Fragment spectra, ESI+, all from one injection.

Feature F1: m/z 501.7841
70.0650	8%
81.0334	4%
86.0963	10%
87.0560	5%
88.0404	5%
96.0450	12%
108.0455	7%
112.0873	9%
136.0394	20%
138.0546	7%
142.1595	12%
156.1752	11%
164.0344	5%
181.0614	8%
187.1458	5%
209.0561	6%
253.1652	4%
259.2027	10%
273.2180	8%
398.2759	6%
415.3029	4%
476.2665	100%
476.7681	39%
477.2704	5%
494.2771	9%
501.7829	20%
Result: Low-mass fragments fit 156.1752 C10H22N+, 142.1595 C9H20N+, 96.0450 C5H6NO+, 86.0963 C5H12N+, 70.0650 C4H8N+. Retention time: 7.8 min.

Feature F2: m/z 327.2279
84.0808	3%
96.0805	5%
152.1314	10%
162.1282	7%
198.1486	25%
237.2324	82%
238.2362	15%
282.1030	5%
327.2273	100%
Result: Formula candidates: C17H31N2O4+, score 0.83. Under C17H31N2O4+: fragments: 237.2324 C15H29N2+, 198.1486 C11H20NO2+, 162.1282 C11H16N+, 96.0805 C6H10N+, 84.0808 C5H10N+. Retention time: 7.8 min.

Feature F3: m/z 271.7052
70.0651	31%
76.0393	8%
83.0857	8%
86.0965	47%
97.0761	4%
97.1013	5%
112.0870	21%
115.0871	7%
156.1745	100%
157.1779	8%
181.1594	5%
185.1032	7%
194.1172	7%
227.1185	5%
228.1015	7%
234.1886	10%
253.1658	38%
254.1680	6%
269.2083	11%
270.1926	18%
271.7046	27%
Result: Low-mass fragments fit 70.0651 C4H8N+. Retention time: 7.8 min.

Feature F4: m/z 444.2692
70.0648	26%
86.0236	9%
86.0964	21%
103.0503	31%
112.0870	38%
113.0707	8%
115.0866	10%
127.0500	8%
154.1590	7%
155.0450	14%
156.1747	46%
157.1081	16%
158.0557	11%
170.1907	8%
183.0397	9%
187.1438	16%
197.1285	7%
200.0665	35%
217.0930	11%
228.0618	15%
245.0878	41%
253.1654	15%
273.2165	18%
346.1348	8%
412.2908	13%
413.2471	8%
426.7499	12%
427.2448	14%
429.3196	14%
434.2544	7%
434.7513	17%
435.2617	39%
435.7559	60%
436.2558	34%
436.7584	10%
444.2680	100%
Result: Low-mass fragments fit 170.1907 C11H24N+, 157.1081 C6H13N4O+, 156.1747 C10H22N+, 155.0450 C6H7N2O3+, 154.1590 C10H20N+, 127.0500 C5H7N2O2+, 115.0866 C5H11N2O+, 113.0707 C5H9N2O+, 112.0870 C5H10N3+, 103.0503 C3H7N2O2+, 86.0964 C5H12N+, 86.0236 C3H4NO2+, 70.0648 C4H8N+. Retention time: 7.8 min.

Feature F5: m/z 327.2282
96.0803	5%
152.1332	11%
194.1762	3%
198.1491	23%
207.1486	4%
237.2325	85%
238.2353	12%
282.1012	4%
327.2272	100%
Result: Formula candidates: C17H31N2O4+, score 0.81. Under C17H31N2O4+: fragments: 237.2325 C15H29N2+, 207.1486 C12H19N2O+, 198.1491 C11H20NO2+, 96.0803 C6H10N+. Retention time: 7.8 min.

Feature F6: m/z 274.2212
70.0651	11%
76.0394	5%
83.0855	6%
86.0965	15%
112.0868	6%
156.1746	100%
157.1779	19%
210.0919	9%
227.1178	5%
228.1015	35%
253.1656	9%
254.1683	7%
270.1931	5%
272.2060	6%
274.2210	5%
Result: Ion formula probably C14H29N2O3+. What was isolated is the M+1 isotope of that ion. (p = 0.72). Retention time: 7.8 min.

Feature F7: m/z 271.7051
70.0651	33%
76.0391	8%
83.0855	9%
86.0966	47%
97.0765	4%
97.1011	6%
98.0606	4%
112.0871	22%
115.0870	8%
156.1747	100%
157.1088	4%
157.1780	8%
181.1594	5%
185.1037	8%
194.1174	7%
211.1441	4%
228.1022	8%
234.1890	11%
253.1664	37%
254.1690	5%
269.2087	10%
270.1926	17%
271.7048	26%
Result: Low-mass fragments fit 70.0651 C4H8N+. Retention time: 7.8 min.

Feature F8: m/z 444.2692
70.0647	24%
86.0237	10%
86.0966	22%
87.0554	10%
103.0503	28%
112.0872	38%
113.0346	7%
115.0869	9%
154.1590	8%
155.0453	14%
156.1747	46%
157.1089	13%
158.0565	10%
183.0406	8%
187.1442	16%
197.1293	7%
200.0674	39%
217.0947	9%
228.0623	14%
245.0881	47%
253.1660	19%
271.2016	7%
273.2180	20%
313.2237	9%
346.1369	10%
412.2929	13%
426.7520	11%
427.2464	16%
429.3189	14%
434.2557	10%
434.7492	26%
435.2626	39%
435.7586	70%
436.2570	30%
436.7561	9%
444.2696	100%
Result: Low-mass fragments fit 156.1747 C10H22N+, 155.0453 C6H7N2O3+, 154.1590 C10H20N+, 115.0869 C5H11N2O+, 113.0346 C4H5N2O2+, 103.0503 C3H7N2O2+, 87.0554 C3H7N2O+, 86.0966 C5H12N+, 86.0237 C3H4NO2+, 70.0647 C4H8N+. Retention time: 7.8 min.

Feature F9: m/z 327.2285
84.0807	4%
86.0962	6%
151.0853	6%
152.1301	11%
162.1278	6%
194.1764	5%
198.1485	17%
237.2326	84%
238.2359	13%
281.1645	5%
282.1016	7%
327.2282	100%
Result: Formula candidates: C17H31N2O4+, score 0.62. Under C17H31N2O4+: peaks explained: 237.2326 C15H29N2+, 198.1485 C11H20NO2+, 162.1278 C11H16N+, 86.0962 C5H12N+, 84.0807 C5H10N+. Retention time: 7.8 min.

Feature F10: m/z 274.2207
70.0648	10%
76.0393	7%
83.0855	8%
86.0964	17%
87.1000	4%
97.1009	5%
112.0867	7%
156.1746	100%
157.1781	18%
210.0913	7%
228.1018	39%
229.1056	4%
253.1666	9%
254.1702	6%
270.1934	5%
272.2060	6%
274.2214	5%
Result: Ion C14H29N2O3+, likely [M+H]+ of C14H28N2O3; structure open. What was isolated is the M+1 isotope of that ion. (p = 0.74). Retention time: 7.8 min.

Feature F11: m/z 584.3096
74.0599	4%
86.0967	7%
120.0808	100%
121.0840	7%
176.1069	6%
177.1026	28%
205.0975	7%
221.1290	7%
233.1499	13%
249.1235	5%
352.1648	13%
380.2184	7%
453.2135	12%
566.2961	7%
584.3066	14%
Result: Low-mass fragments fit 120.0808 C8H10N+, 86.0967 C5H12N+. Retention time: 7.9 min.

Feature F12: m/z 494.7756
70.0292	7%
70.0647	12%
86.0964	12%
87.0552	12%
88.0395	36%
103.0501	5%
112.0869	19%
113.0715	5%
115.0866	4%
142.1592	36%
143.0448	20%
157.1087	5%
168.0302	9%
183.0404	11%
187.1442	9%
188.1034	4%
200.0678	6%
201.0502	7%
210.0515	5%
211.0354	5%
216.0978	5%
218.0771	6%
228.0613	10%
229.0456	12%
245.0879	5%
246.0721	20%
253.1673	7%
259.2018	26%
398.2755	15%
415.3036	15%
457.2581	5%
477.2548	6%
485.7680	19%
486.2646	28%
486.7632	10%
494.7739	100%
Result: Low-mass fragments fit 143.0448 C5H7N2O3+, 142.1592 C9H20N+, 115.0866 C5H11N2O+, 113.0715 C5H9N2O+, 112.0869 C5H10N3+, 103.0501 C3H7N2O2+, 88.0395 C3H6NO2+, 87.0552 C3H7N2O+, 86.0964 C5H12N+, 70.0647 C4H8N+, 70.0292 C3H4NO+. Retention time: 7.9 min.

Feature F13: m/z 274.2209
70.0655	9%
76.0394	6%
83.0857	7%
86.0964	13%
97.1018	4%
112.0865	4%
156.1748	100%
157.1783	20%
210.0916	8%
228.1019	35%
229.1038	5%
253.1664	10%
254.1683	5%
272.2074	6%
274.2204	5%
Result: Ion C14H29N2O3+, likely [M+H]+ of C14H28N2O3; structure open. Class: Carboxylic acids and derivatives. What was isolated is the M+1 isotope of that ion. (p = 0.84). Retention time: 7.9 min.

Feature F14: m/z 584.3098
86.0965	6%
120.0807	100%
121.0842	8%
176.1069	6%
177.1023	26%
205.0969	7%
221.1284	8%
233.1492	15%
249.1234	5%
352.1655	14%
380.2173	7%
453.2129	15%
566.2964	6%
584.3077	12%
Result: Low-mass fragments fit 120.0807 C8H10N+, 86.0965 C5H12N+. Retention time: 7.9 min.

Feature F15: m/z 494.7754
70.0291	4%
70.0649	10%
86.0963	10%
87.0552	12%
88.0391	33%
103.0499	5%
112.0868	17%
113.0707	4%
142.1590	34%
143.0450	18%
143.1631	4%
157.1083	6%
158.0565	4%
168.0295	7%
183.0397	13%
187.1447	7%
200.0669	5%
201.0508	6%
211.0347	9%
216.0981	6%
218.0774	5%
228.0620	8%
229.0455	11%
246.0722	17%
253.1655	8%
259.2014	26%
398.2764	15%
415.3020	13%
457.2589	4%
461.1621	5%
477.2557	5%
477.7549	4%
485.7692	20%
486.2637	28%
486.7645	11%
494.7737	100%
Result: Low-mass fragments fit 157.1083 C6H13N4O+, 143.0450 C5H7N2O3+, 142.1590 C9H20N+, 113.0707 C5H9N2O+, 112.0868 C5H10N3+, 103.0499 C3H7N2O2+, 88.0391 C3H6NO2+, 87.0552 C3H7N2O+, 86.0963 C5H12N+, 70.0649 C4H8N+, 70.0291 C3H4NO+. Retention time: 7.9 min.

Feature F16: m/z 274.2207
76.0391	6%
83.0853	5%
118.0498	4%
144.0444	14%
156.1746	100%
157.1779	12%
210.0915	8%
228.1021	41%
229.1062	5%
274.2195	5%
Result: Ion C14H29N2O3+, likely [M+H]+ of C14H28N2O3; structure open. Class: Carboxylic acids and derivatives. What was isolated is the M+1 isotope of that ion. (p = 0.89). Retention time: 8.0 min.

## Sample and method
Species: Pseudoalteromonas
MS platform: impact II
Preparation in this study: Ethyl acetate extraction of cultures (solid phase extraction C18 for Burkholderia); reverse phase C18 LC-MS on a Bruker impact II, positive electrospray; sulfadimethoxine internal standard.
Sample: material: bacterial culture from coral isolate; extract: fresh (wet) material
